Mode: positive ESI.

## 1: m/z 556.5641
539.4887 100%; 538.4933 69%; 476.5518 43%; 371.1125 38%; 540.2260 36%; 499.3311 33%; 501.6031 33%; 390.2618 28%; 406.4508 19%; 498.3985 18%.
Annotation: Best ion formula, uncertain: C35H74NO3+. A better scan would help confirm this. Observed at 4012 s.

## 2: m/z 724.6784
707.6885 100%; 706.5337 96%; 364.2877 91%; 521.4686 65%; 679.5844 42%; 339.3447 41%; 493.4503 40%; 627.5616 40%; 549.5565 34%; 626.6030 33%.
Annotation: Best ion formula, uncertain: C45H90NO5+. Observed at 3979 s.

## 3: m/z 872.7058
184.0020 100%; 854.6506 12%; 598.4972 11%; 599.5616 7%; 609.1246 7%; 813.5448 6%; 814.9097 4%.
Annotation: Best ion formula, uncertain: C50H99NO8P+. A better scan would help confirm this. Observed at 3976 s.

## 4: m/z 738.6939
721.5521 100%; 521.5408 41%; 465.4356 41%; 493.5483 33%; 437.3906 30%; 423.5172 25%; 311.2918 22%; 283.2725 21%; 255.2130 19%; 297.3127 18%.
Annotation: Best ion formula, uncertain: C46H92NO5+. A better scan would help confirm this. Observed at 4016 s.

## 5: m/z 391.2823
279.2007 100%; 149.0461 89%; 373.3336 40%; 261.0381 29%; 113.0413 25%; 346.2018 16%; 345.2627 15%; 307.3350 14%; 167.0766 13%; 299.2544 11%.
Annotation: Best ion formula, uncertain: C24H39O4+. A better scan would help confirm this. Some main peaks are unassigned, so the spectrum may be mixed. Observed at 3997 s.

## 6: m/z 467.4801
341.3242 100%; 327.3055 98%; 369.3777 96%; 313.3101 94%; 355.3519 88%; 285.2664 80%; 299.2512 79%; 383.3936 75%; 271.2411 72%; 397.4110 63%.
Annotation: Best ion formula, uncertain: C31H63O2+. A better scan would help confirm this. Some main peaks are unassigned, so the spectrum may be mixed. Observed at 4011 s.

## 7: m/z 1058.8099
651.6061 100% C45H79O2+; 431.7426 16%; 775.5394 7%; 840.8782 7%; 574.3618 6%; 846.7461 6%; 623.6312 6% C41H83O3+; 276.2968 6%; 1005.7328 5%; 498.3810 4%.
Annotation: The ion is C63H113NO9P+. A better scan would help confirm this. Confidence 0.90. Observed at 3938 s.

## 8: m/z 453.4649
453.4666 100% precursor; 103.0754 77% C5H11O2+; 97.1012 55% C7H13+; 135.1168 50% C10H15+; 95.0855 44% C7H11+; 149.1324 44% C11H17+; 139.1116 44% C9H15O+; 121.1012 38% C9H13+; 125.0960 36% C8H13O+; 153.1273 35% C10H17O+.
Annotation: Best ion formula, uncertain: C30H61O2+. Likely class: Fatty Acyls. Confidence 0.81. Observed at 3954 s.

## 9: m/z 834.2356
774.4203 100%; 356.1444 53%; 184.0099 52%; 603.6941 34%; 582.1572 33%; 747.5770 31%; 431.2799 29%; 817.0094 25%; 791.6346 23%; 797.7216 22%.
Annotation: Likely siloxane background ion. A better scan would help confirm this. Confidence 0.93. Observed at 3926 s.

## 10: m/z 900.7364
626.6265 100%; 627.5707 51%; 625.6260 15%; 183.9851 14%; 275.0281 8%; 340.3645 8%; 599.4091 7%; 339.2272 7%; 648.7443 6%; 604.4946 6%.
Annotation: Best ion formula, uncertain: C52H103NO8P+. A better scan would help confirm this. Observed at 3998 s.

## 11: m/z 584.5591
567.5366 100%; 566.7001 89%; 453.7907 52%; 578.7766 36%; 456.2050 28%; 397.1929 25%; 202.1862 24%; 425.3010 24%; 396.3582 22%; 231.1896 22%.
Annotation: Best ion formula, uncertain: C36H74NO4+. Observed at 3936 s.

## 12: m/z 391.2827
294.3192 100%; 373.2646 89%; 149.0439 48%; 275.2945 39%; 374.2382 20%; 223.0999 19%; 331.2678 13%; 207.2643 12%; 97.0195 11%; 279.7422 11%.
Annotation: Best ion formula, uncertain: C24H39O4+. A better scan would help confirm this. Some main peaks are unassigned, so the spectrum may be mixed. Observed at 3933 s.

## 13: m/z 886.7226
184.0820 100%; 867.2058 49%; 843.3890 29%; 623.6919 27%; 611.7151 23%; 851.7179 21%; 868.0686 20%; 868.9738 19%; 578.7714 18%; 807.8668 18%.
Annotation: Best ion formula, uncertain: C51H101NO8P+. A better scan would help confirm this. Observed at 3949 s.

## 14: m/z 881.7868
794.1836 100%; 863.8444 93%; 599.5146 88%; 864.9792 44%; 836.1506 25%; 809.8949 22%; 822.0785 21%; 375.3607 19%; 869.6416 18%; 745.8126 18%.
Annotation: Best ion formula, uncertain: C53H105N2O7+. This ion alone may not settle the call. Observed at 4001 s.

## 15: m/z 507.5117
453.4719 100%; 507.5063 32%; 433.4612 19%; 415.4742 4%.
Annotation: Best ion formula, uncertain: C34H67O2+. A better scan would help confirm this. Some main peaks are unassigned, so the spectrum may be mixed. Observed at 3953 s.

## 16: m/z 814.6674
197.0805 100% C10H13O4+ (*Cc1c(C)c(O)c(OC)c(OC)c1O); 756.3582 34%; 184.0730 27% C9H12O4+•; 673.5139 10%; 95.0855 6% C7H11+; 109.1011 5% C8H13+; 149.1324 4% C11H17+; 135.1167 4% C10H15+.
Annotation: Likely ubiquinol-9, COc1c(O)c(C)c(CC=C(C)CCC=C(C)CCC=C(C)CCC=C(C)CCC=C(C)CCC=C(C)CCC=C(C)CCC=C(C)CCC=C(C)C)c(O)c1OC (C54H84O4, [M+NH4]+). Confidence 0.72. Observed at 3933 s.
Ranked candidates for C54H84O4 [M+NH4]+: ubiquinol-9, COc1c(O)c(C)c(CC=C(C)CCC=C(C)CCC=C(C)CCC=C(C)CCC=C(C)CCC=C(C)CCC=C(C)CCC=C(C)CCC=C(C)C)c(O)c1OC: 0.72; something else: 0.28

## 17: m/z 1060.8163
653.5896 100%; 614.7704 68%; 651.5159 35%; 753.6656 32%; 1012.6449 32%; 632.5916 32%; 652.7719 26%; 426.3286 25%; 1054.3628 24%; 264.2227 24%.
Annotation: Best ion formula, uncertain: C63H113NO9P+. The selected precursor is its M+2 isotope peak. Observed at 3943 s.

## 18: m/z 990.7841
630.5814 100% C41H76NO3+; 972.8027 40%; 973.8972 10%; 550.6685 9%; 631.5521 7%.
Annotation: Best ion formula, uncertain: C59H109NO8P+. A better scan would help confirm this. Confidence 0.69. Observed at 3944 s.

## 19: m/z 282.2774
282.2786 100% precursor; 247.2414 37% C18H31+; 265.2520 32% C18H33O+; 97.1011 16% C7H13+; 135.1166 13% C10H15+; 114.0911 12% C6H12NO+; 149.1322 12% C11H17+; 111.1167 11% C8H15+; 95.0854 11% C7H11+; 128.1067 10% C7H14NO+.
Annotation: A weak lead: FA 18:1 amide, C18H35NO, [M+H]+. Confidence 0.50. Observed at 3985 s.

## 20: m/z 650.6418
95.0855 100% C7H11+; 91.0542 63% C7H7+; 93.0698 62% C7H9+; 131.0851 59% C10H11+; 119.0854 53% C9H11+; 121.1010 53% C9H13+; 105.0698 48% C8H9+; 109.1011 45% C8H13+; 107.0855 41% C8H11+; 135.1168 37% C10H15+.
Annotation: Best ion formula, uncertain: C42H84NO3+. This spectrum alone may not be enough to confirm it. Confidence 0.53. Observed at 3941 s.

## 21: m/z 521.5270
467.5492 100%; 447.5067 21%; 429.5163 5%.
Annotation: Likely inorganic or metal-containing ion. Confidence 0.80. Observed at 4010 s.

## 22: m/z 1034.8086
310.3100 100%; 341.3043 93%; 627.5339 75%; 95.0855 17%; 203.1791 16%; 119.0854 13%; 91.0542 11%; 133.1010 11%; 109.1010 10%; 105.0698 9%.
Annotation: Fragments with one fitting formula: 133.1010 C10H13+, 119.0854 C9H11+, 109.1010 C8H13+, 105.0698 C8H9+, 95.0855 C7H11+, 91.0542 C7H7+. Observed at 3962 s.

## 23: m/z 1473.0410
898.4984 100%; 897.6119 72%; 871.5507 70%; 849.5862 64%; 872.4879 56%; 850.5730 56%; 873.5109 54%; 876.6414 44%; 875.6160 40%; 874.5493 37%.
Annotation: Best ion formula, uncertain: C81H152NO17P2+. This ion alone may not settle the call. Some main peaks are unassigned, so the spectrum may be mixed. Observed at 3975 s.

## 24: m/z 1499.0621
274.9690 100%; 256.9579 22%; 278.9405 16%; 95.0854 15% C7H11+; 176.9924 13%; 1298.1736 13%; 91.0543 10% C7H7+; 121.1015 9% C9H13+; 198.9733 8%; 135.1170 7% C10H15+.
Annotation: Best ion formula, uncertain: C83H154NO17P2+. A better scan would help confirm this. Confidence 0.72. Observed at 3998 s.

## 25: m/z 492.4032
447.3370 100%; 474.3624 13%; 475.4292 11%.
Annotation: Best ion formula, uncertain: C30H54NO4+. A better scan would help confirm this. Observed at 3946 s.

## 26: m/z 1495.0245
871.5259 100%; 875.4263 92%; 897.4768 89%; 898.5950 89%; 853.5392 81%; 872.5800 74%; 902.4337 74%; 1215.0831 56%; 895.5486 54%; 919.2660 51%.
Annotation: Best ion formula, uncertain: C81H151NNaO17P2+. This ion alone may not settle the call. Some main peaks are unassigned, so the spectrum may be mixed. Observed at 3986 s.

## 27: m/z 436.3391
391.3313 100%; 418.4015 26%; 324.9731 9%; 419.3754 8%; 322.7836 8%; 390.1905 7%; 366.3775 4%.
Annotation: Best ion formula, uncertain: C26H46NO4+. A better scan would help confirm this. Some main peaks are unassigned, so the spectrum may be mixed. Observed at 3990 s.

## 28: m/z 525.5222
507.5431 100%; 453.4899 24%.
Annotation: Best ion formula, uncertain: C34H69O3+. This ion alone may not settle the call. Some main peaks are unassigned, so the spectrum may be mixed. Observed at 3953 s.

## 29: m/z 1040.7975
656.5367 100%; 558.5600 79%; 385.2730 15% C25H37O3+; 310.3099 10% C20H40NO+; 308.2943 9% C20H38NO+; 638.5265 5% C38H73NO4P+; 576.5696 5% C38H74NO2+.
Annotation: Best ion formula, uncertain: C63H111NO8P+. Confidence 0.53. Observed at 3929 s.

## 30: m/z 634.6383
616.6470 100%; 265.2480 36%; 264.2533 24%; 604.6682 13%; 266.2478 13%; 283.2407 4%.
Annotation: Best ion formula, uncertain: C42H82NO2+. The selected precursor is its M+2 isotope peak. Observed at 3950 s.

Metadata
Species: Mus musculus
MS platform: LTQ Orbitrap Velos
Run details: time: 2 days; treatment: wild-type West Nile virus; strain: C57BL/6J; material: brain cortex; method: LC-MS/MS lipidomics, positive mode, C18 150 mm; extract: MPLEx chloroform/methanol, lipid phase
Data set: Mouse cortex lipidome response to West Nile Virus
Tags: omics, lipidomics, WNV
